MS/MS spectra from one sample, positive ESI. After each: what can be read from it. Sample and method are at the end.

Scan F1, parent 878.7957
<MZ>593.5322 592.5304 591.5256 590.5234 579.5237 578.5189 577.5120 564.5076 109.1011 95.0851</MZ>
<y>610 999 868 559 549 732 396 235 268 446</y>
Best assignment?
Fragments with one fitting formula: 109.1011 C8H13+, 95.0851 C7H11+. No confident formula. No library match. The spectrum may be mixed. Retention time: 21.1 min. CE 30.

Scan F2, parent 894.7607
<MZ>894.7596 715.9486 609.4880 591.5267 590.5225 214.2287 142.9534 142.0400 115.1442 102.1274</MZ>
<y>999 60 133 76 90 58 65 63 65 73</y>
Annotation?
Tentative composition C56H102NaO6+. What was isolated is the M+1 isotope of that ion. The spectrum may be mixed. Retention time: 21.1 min. CE 30.

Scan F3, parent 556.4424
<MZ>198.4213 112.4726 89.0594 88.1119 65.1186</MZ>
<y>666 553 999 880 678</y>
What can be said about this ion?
Ion formula C28H62NO9+; adduct and structure open. This scan alone may not settle the call. Much of the strong signal is not assigned to this ion. Retention time: 21.0 min. CE 30.

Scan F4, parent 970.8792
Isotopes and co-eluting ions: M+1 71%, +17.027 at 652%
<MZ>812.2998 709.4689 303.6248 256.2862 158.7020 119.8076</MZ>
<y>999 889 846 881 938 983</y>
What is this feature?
Tentative composition C62H116NO6+. Much of the strong signal is not assigned to this ion. Retention time: 21.1 min. CE 30.

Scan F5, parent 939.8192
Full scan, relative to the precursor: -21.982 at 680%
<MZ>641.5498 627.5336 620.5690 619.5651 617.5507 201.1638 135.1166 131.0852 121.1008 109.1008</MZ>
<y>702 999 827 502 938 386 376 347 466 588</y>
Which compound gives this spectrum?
Tentative composition C60H108NO6+. Retention time: 21.1 min. CE 30.

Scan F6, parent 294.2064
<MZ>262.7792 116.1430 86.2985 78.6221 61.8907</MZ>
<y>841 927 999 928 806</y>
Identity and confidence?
Tentative composition C17H28NO3+. Much of the strong signal is not assigned to this ion. Retention time: 21.1 min. CE 30.

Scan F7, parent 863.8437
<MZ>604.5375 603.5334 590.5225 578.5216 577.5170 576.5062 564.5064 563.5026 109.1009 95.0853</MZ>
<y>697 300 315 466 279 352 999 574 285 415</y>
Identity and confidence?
Fragments with one fitting formula: 109.1009 C8H13+, 95.0853 C7H11+. No confident formula. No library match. The spectrum may be mixed. Retention time: 21.0 min. CE 30.

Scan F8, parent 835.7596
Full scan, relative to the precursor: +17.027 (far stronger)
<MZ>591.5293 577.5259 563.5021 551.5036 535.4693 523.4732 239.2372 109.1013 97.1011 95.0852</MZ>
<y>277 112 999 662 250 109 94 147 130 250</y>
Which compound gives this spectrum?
Tentative composition C52H100NO6+. Retention time: 21.1 min. CE 30.

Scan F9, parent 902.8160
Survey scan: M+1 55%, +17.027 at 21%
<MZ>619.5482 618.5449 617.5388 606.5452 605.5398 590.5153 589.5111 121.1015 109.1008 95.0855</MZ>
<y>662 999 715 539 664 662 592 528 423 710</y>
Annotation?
Ion formula C57H108NO6+; adduct and structure open. Retention time: 21.0 min. CE 30.

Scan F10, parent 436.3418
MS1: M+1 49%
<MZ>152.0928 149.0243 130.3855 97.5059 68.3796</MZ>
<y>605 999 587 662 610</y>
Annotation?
Ion formula C26H46NO4+; adduct and structure open. This scan alone may not settle the call. Much of the strong signal is not assigned to this ion. Retention time: 21.1 min. CE 30.

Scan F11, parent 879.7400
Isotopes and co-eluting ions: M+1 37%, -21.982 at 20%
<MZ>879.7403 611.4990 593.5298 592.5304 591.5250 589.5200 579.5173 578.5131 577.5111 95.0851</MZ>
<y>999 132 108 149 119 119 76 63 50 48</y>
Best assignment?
Tentative composition C55H100NaO6+. Retention time: 21.0 min. CE 30.

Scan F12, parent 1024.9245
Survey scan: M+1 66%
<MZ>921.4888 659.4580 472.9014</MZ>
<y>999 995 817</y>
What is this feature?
Tentative composition C66H122NO6+. This scan alone may not settle the call. Much of the strong signal is not assigned to this ion. Retention time: 21.1 min. CE 30.

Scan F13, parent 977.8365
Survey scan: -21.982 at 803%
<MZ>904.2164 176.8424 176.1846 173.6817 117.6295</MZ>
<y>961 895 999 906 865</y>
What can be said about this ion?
Tentative composition C63H110NO6+. What was isolated is the M+1 isotope of that ion. Retention time: 21.1 min. CE 30.

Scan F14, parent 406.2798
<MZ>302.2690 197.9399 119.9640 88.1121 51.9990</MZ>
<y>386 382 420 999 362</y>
<assignment>"C17H36NO3+" "" "" "C5H14N+" ""</assignment>
Identity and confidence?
Tentative composition C20H40NO7+. This scan alone may not settle the call. Confidence 0.71. Retention time: 21.1 min. CE 30.

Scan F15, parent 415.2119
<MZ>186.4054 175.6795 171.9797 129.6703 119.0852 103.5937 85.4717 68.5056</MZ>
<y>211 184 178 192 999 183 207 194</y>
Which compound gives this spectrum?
Tentative composition C24H31O6+. This scan alone may not settle the call. Much of the strong signal is not assigned to this ion. Retention time: 21.1 min. CE 30.

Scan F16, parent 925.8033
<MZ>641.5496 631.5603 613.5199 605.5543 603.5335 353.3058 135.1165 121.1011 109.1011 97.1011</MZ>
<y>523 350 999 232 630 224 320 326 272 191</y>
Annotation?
Tentative composition C59H106NO6+. What was isolated is the M+1 isotope of that ion. Confidence 0.75. Retention time: 21.1 min. CE 30.

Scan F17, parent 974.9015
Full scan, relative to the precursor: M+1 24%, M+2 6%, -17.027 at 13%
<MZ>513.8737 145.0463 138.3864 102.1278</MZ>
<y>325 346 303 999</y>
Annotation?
Tentative composition C62H118NO6+. What was isolated is the M+2 isotope of that ion. Confidence 0.65. Retention time: 21.1 min. CE 30.

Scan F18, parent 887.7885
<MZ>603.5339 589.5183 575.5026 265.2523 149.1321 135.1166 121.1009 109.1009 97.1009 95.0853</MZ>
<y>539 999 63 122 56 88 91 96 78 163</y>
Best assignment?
Tentative composition C56H104NO6+. Retention time: 21.1 min. CE 30.

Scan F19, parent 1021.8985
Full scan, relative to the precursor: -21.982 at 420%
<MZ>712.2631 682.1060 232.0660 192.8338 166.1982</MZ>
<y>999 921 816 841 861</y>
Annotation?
Tentative composition C66H118NO6+. What was isolated is the M+1 isotope of that ion. Retention time: 21.1 min. CE 30.

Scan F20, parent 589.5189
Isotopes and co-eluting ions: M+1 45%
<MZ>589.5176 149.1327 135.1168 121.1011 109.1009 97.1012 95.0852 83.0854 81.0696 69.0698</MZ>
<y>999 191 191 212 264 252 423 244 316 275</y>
<assignment>"precursor" "C11H17+" "C10H15+" "C9H13+" "C8H13+" "C7H13+" "C7H11+" "C6H11+" "C6H9+" "C5H9+"</assignment>
Identity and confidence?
C38H69O4+; most likely C38H70O5 as [M+H-H2O]+. No structure assigned. Likely class: Glycerolipids. Confidence 0.87. Retention time: 21.1 min. CE 30.

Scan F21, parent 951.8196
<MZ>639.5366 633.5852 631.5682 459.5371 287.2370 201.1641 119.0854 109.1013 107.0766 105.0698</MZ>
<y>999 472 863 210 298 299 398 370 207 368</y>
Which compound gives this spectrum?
Tentative composition C61H108NO6+. What was isolated is the M+1 isotope of that ion. Confidence 0.71. Retention time: 21.1 min. CE 30.

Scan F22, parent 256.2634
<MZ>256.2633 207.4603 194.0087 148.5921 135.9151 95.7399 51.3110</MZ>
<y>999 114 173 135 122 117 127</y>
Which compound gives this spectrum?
Tentative composition C16H34NO+. May be an in-source fragment. Retention time: 21.1 min. CE 30.

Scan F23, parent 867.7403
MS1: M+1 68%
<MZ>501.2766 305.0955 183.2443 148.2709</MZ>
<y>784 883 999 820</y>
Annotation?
Tentative composition C54H100NaO6+. This scan alone may not settle the call. Much of the strong signal is not assigned to this ion. Retention time: 21.1 min. CE 30.

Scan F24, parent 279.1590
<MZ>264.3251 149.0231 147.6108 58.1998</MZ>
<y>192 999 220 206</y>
<assignment>"" "C8H5O3+" "" ""</assignment>
Best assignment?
C16H23O4+; most likely C16H22O4 as [M+H]+. No structure assigned. Likely class: Benzene and substituted derivatives. This scan alone may not settle the call. Confidence 0.78. Retention time: 21.1 min. CE 30.
Chance of each structure for C16H22O4 [M+H]+: Dibutyl phthalate, CCCCOC(=O)c1ccccc1C(=O)OCCCC, p=29%; Diisobutyl phthalate, CC(C)COC(=O)c1ccccc1C(=O)OCC(C)C, p=12%; Octyl hydrogen phthalate, CCCCCCCCOC(=O)c1ccccc1C(=O)O, p=3%; not listed, p=56%

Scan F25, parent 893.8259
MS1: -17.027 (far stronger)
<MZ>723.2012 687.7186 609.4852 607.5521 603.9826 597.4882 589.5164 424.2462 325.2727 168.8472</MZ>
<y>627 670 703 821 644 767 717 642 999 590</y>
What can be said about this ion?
Ion formula C55H109N2O6+; adduct and structure open. Another ion of the same compound would help confirm this. Retention time: 21.1 min. CE 30.

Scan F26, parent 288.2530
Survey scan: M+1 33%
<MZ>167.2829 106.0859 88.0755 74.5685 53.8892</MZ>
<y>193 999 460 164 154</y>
<assignment>"" "C4H12NO2+" "C4H10NO+" "" ""</assignment>
What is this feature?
Likely Lauryl diethanolamide, CCCCCCCCCCCC(=O)N(CCO)CCO or a close isomer (C16H33NO3, [M+H]+). Confidence 0.71. Retention time: 21.1 min. CE 30.
Chance of each structure for C16H33NO3 [M+H]+: Lauryl diethanolamide, CCCCCCCCCCCC(=O)N(CCO)CCO, p=39%; not listed, p=61%

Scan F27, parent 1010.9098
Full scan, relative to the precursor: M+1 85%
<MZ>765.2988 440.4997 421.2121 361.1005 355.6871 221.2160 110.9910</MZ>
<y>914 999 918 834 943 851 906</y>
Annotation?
Tentative composition C65H120NO6+. Much of the strong signal is not assigned to this ion. Retention time: 21.1 min. CE 30.

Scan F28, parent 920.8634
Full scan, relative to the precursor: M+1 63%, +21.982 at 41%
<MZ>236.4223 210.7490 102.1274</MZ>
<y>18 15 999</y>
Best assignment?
Ion formula C58H114NO6+; adduct and structure open. This scan alone may not settle the call. Confidence 0.90. Retention time: 21.1 min. CE 30.

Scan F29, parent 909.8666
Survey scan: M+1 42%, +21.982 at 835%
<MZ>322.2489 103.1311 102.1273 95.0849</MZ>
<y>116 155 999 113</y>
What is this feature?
Ion formula C57H114NO6+; adduct and structure open. What was isolated is the M+1 isotope of that ion. Confidence 0.98. Retention time: 21.1 min. CE 30.

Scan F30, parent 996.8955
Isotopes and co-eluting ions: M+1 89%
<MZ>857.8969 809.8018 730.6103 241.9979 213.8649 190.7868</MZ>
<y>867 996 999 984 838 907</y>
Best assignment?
Tentative composition C64H118NO6+. Retention time: 21.1 min. CE 30.

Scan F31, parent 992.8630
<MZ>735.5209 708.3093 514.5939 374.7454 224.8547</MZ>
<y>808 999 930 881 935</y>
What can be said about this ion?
Tentative composition C64H114NO6+. Much of the strong signal is not assigned to this ion. Retention time: 21.1 min. CE 30.

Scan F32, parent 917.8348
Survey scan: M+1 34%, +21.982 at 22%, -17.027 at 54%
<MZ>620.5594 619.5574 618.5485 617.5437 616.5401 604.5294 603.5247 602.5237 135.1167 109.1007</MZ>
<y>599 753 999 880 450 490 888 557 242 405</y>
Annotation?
Ion formula C58H110NO6+; adduct and structure open. What was isolated is the M+1 isotope of that ion. Retention time: 21.1 min. CE 30.

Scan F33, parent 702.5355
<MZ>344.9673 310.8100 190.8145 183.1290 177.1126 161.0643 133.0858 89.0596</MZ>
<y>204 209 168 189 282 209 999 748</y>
<assignment>"" "" "" "" "C8H17O4+" "" "C6H13O3+" "C4H9O2+"</assignment>
Which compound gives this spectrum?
C35H76NO12+; most likely C35H72O12 as [M+NH4]+. No structure assigned. Confidence 0.78. Retention time: 21.0 min. CE 30.
Chance of each structure for C35H72O12 [M+NH4]+: CCCCCCCCCCCCCOCCOCCOCCOCCOCCOCCOCCOCCOCCOCCOCCO, p=49%; CC(C)CCCCCCCCCCOCCOCCOCCOCCOCCOCCOCCOCCOCCOCCOCCO, p=3%; not listed, p=48%

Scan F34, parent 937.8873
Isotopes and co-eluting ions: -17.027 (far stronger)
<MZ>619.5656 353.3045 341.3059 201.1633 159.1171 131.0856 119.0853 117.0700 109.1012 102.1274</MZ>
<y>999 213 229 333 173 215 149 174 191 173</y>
<assignment>"" "C22H41O3+" "" "C15H21+" "C12H15+" "C10H11+" "C9H11+" "C9H9+" "C8H13+" "C6H16N+"</assignment>
Annotation?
Tentative composition C58H117N2O6+. Another ion of the same compound would help confirm this. Confidence 0.78. Retention time: 21.1 min. CE 30.

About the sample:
Sample origin: Caenorhabditis elegans
Instrument: Thermo Orbitrap ID-X Tribrid
Run details: time: day 1 adult; genotype: wild type; medium: NGM plates with OP50, 51 mM NaCl; method: positive mode lipidomics, C18; material: whole worms (day 1 adults); chromatography: Reversed phase; Thermo Accucore Vanquish C18+ UHPLC (100 x 2.1mm, 1.5um)
Title: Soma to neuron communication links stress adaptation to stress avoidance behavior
